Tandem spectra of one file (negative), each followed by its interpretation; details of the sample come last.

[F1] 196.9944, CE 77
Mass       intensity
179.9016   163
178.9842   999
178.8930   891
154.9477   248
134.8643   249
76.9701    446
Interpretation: Reads as inorganic or metal-containing ion. Estimated probability 0.80. The spectrum may be mixed. Retention time: 18.4 min.

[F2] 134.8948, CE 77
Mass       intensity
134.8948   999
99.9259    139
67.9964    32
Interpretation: Reads as inorganic or metal-containing ion. A better scan would help confirm this. Estimated probability 0.78. Retention time: 18.4 min.

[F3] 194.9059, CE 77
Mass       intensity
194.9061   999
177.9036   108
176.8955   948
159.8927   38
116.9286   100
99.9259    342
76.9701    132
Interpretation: Reads as inorganic or metal-containing ion. Estimated probability 0.80. Retention time: 18.4 min.

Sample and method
Species: Escherichia coli
Acquired on: Thermo Orbitrap Exploris 240
Preparation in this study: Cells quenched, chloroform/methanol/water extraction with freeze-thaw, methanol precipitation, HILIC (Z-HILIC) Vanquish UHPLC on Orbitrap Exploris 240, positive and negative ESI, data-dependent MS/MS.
Material: bacterial cell pellet
Dose: 4x MIC
Strain: clinical isolate
Time: 0 h
Data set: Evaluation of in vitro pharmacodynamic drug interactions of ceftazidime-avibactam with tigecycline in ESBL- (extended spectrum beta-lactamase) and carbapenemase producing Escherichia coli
